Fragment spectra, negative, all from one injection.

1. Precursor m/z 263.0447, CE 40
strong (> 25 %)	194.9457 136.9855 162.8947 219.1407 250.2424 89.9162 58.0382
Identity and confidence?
Reads as inorganic or metal-containing ion. The spectrum may be mixed. Retention 2.6 min.

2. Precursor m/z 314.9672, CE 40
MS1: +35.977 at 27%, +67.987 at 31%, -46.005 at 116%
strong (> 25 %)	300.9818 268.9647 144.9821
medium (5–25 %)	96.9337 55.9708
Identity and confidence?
Reads as inorganic or metal-containing ion. Retention 2.6 min.

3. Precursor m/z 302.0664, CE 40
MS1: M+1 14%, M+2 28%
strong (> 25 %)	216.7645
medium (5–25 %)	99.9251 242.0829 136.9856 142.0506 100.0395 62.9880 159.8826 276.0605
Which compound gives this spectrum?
Not annotated. Retention 2.6 min.

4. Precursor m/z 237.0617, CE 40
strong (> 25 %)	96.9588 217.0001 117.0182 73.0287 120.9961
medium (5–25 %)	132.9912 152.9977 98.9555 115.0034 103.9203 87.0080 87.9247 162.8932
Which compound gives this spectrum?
Composition C8H13O8-; not identified further. This scan alone may not settle the call. Some main peaks are unassigned, so the spectrum may be mixed. The spectrum may be mixed. Retention 2.6 min.

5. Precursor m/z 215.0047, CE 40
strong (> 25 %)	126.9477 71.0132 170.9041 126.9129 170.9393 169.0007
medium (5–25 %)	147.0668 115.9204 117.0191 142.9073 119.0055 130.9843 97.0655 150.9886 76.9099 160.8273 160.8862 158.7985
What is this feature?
No confident match or formula. The spectrum may be mixed. Retention 2.6 min.

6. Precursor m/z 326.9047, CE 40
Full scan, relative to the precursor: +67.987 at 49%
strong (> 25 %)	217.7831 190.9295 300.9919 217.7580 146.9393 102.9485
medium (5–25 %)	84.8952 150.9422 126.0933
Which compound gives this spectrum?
Reads as inorganic or metal-containing ion. Retention 2.6 min.

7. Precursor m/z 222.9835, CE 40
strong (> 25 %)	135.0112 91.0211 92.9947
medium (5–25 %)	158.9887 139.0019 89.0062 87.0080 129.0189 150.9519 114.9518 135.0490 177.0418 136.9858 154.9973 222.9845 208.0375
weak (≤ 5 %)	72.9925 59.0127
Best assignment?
Ranked ion formulas (unconfirmed): C6H8O5PS-, score 0.50. The spectrum may be mixed. Retention 2.6 min.

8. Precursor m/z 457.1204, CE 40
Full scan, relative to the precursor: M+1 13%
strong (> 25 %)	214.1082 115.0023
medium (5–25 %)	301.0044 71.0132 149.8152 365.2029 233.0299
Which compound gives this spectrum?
Composition C16H25O15-; not identified further. This scan alone may not settle the call. Some main peaks are unassigned, so the spectrum may be mixed. Retention 2.6 min.

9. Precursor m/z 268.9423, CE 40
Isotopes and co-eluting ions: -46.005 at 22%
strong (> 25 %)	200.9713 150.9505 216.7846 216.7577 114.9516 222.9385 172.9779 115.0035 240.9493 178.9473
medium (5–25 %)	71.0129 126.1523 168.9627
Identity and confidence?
Reads as inorganic or metal-containing ion. Retention 2.6 min.

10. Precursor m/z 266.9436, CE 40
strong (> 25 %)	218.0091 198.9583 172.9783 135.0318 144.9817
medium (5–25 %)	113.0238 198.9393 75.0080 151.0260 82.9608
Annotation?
Reads as inorganic or metal-containing ion. The spectrum may be mixed. Retention 2.6 min.

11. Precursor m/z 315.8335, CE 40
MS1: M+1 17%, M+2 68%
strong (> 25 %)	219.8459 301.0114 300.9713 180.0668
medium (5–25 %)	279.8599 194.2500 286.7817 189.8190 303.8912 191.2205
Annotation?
Reads as inorganic or metal-containing ion. Retention 2.6 min.

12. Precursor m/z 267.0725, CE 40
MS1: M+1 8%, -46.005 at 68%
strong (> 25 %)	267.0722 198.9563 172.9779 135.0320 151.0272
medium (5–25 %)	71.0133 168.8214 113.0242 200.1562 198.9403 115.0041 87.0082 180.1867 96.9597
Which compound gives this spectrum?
Tentative composition C10H11N4O5-. Retention 2.6 min.

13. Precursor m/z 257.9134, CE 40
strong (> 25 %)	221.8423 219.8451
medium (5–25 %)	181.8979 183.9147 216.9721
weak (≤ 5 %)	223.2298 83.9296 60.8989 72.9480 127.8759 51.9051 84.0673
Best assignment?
Reads as inorganic or metal-containing ion. The spectrum may be mixed. Retention 2.6 min.

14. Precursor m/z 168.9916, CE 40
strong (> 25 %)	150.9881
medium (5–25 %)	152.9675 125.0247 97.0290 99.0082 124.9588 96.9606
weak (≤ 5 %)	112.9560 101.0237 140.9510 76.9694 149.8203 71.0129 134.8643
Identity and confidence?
Reads as metal adduct ion. The spectrum may be mixed. Retention 2.6 min.

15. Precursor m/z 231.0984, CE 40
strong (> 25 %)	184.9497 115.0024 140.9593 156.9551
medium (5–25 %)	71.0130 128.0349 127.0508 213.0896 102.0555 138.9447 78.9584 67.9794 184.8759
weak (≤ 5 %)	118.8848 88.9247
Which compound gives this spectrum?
No confident match or formula. The spectrum may be mixed. Retention 2.6 min.

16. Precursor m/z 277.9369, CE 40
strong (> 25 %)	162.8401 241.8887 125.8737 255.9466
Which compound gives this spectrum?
Reads as inorganic or metal-containing ion. The spectrum may be mixed. Retention 2.6 min.

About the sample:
Organism: Triticum aestivum
Instrument: Thermo Q Exactive HF-X Orbitrap
Extract: 80% methanol
Method: negative polarity, C18
Strain: Zhengmai 7698
Material: grain
Sample metadata: chromatography: Reversed phase; Thermo Hypersil GOLD C18 (100 x 2.1mm, 1.9um); cultivar: ZM7698
Data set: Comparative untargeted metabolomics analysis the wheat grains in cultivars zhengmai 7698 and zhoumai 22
